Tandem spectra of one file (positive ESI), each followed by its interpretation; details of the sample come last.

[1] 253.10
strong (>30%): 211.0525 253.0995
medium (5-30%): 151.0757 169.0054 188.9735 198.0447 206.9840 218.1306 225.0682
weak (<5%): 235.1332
Likely metal adduct ion. Observed at 8.0 min.

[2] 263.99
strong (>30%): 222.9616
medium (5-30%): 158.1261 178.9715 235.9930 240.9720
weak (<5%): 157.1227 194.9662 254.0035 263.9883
Likely inorganic or metal-containing ion. Observed at 8.0 min.

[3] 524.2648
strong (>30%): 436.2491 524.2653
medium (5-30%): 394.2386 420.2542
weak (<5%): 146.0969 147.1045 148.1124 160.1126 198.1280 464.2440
Fragments with one fitting formula: 148.1124 C10H14N+. Observed at 8.1 min.

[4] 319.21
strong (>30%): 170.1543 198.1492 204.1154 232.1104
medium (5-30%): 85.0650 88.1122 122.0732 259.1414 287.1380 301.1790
Fragments with one fitting formula: 88.1122 C5H14N+. Observed at 8.1 min.

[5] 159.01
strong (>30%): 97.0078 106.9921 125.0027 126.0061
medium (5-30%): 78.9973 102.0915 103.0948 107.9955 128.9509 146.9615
Likely calcium adduct ion: CaC6H5N3+. Observed at 8.1 min.

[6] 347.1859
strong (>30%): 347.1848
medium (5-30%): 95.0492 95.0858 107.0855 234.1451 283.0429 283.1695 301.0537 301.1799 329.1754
Fragments with one fitting formula: 107.0855 C8H11+, 95.0858 C7H11+. Observed at 8.1 min.

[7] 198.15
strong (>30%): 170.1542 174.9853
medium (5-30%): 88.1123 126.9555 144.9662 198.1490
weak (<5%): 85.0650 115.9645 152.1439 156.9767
Fragments with one fitting formula: 88.1123 C5H14N+. Observed at 8.1 min.

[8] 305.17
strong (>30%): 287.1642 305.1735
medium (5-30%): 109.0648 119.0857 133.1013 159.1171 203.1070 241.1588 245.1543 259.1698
Fragments with one fitting formula: 159.1171 C12H15+, 133.1013 C10H13+, 119.0857 C9H11+. Observed at 8.1 min.

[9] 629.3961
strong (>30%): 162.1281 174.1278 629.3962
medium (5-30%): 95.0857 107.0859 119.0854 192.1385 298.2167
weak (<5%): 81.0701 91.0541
Fragments with one fitting formula: 174.1278 C12H16N+, 162.1281 C11H16N+, 107.0859 C8H11+. Observed at 8.2 min.

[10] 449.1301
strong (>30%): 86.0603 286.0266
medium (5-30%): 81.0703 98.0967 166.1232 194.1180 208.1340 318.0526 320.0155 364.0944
Fragments with one fitting formula: 166.1232 C10H16NO+, 98.0967 C6H12N+, 86.0603 C4H8NO+. Observed at 8.2 min.

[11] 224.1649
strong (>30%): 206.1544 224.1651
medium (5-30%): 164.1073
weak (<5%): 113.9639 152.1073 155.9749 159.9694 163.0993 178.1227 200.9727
Unassigned. Observed at 8.2 min.

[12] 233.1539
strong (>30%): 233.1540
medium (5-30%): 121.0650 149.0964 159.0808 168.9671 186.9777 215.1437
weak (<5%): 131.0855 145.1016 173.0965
Fragments with one fitting formula: 145.1016 C11H13+, 131.0855 C10H11+. Observed at 8.2 min.

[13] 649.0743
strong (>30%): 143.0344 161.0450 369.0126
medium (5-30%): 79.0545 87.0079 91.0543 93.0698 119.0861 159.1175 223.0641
Fragments with one fitting formula: 159.1175 C12H15+, 93.0698 C7H9+, 87.0079 C3H3O3+. Observed at 8.2 min.

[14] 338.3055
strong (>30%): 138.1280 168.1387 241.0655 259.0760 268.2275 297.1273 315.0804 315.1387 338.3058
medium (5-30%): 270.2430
Fragments with one fitting formula: 138.1280 C9H16N+. Observed at 8.2 min.

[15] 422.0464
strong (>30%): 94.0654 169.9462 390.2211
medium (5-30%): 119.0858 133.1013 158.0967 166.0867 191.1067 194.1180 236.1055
Fragments with one fitting formula: 158.0967 C11H12N+, 119.0858 C9H11+, 94.0654 C6H8N+. Observed at 8.3 min.

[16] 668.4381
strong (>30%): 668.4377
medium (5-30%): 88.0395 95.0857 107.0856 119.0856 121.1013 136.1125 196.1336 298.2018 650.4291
Fragments with one fitting formula: 121.1013 C9H13+, 119.0856 C9H11+, 88.0395 C3H6NO2+. Observed at 8.3 min.

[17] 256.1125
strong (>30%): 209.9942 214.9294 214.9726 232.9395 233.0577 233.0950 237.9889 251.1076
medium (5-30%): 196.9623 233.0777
No confident match or formula. Observed at 8.3 min.

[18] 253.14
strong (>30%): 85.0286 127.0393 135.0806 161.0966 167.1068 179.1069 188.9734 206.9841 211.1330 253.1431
Fragments with one fitting formula: 85.0286 C4H5O2+. Observed at 8.3 min.

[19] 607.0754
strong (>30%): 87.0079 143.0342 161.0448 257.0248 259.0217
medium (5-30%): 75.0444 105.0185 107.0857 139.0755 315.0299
Fragments with one fitting formula: 105.0185 C3H5O4+, 87.0079 C3H3O3+, 75.0444 C3H7O2+. Observed at 8.3 min.

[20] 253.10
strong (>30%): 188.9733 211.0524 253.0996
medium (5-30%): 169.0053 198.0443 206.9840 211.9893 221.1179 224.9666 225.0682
No annotation. Observed at 8.4 min.

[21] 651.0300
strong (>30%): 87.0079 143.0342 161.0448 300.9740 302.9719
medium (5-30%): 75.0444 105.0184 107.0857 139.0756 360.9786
Fragments with one fitting formula: 105.0184 C3H5O4+, 87.0079 C3H3O3+, 75.0444 C3H7O2+. Observed at 8.4 min.

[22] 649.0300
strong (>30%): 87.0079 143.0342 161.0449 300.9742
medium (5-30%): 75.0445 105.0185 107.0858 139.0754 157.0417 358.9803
Fragments with one fitting formula: 105.0185 C3H5O4+, 87.0079 C3H3O3+, 75.0445 C3H7O2+. Observed at 8.4 min.

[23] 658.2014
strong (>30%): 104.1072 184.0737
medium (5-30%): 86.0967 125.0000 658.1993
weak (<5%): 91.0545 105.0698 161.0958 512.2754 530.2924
Fragments with one fitting formula: 104.1072 C5H14NO+, 86.0967 C5H12N+. Possible markers: 104.1072 (choline). Observed at 8.4 min.

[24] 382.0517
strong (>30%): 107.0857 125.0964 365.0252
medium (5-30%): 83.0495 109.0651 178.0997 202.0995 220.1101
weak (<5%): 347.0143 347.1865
Fragments with one fitting formula: 107.0857 C8H11+, 83.0495 C5H7O+. Observed at 8.4 min.

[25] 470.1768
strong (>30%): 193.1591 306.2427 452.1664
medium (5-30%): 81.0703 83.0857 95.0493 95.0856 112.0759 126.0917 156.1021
Fragments with one fitting formula: 126.0917 C7H12NO+, 95.0856 C7H11+, 81.0703 C6H9+. Observed at 8.4 min.

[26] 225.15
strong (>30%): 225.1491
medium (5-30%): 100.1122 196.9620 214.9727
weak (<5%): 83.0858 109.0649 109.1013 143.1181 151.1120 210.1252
Fragments with one fitting formula: 109.1013 C8H13+, 83.0858 C6H11+. Observed at 8.5 min.

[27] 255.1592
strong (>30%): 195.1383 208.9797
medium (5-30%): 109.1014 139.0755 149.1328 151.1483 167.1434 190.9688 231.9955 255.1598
Fragments with one fitting formula: 151.1483 C11H19+, 149.1328 C11H17+, 109.1014 C8H13+. Observed at 8.5 min.

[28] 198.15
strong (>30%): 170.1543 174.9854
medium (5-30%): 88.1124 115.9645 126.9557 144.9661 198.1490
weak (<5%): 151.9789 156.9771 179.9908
Fragments with one fitting formula: 88.1124 C5H14N+. Observed at 8.5 min.

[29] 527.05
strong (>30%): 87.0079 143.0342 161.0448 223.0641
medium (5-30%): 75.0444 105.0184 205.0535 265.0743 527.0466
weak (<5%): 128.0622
Fragments with one fitting formula: 105.0184 C3H5O4+, 87.0079 C3H3O3+, 75.0444 C3H7O2+. Observed at 8.5 min.

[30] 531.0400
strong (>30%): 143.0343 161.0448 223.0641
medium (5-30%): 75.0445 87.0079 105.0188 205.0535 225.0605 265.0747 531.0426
Fragments with one fitting formula: 105.0188 C3H5O4+, 87.0079 C3H3O3+, 75.0445 C3H7O2+. Observed at 8.5 min.

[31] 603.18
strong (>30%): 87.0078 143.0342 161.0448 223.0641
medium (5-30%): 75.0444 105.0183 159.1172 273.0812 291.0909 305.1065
Fragments with one fitting formula: 105.0183 C3H5O4+, 87.0078 C3H3O3+, 75.0444 C3H7O2+. Observed at 8.5 min.

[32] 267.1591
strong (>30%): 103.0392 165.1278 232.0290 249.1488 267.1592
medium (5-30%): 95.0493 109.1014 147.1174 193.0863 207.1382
Fragments with one fitting formula: 147.1174 C11H15+, 109.1014 C8H13+, 103.0392 C4H7O3+. Observed at 8.6 min.

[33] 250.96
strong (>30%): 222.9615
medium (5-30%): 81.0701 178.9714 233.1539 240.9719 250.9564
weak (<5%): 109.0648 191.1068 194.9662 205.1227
Likely inorganic or metal-containing ion. Observed at 8.6 min.

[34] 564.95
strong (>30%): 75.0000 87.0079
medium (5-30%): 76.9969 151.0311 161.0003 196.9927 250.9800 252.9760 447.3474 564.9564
Fragments with one fitting formula: 87.0079 C3H3O3+. Observed at 8.6 min.

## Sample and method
Species named by the depositors: Pseudonitzschia
MS platform: Q-Exactive
Preparation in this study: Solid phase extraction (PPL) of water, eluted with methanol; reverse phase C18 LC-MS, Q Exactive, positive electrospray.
Study design: Untargeted metabolomics of dissolved organic matter from cultures of five Pseudo-nitzschia species and from coastal seawater samples. Cultures were sampled as filtered (DOM) or unfiltered material, alongside culture medium and procedure blanks.
Run details: setting: coastal seawater site; material: coastal seawater dissolved organic matter; extract: unfiltered
Project: Pseudonitzschia Metabolomes
Repository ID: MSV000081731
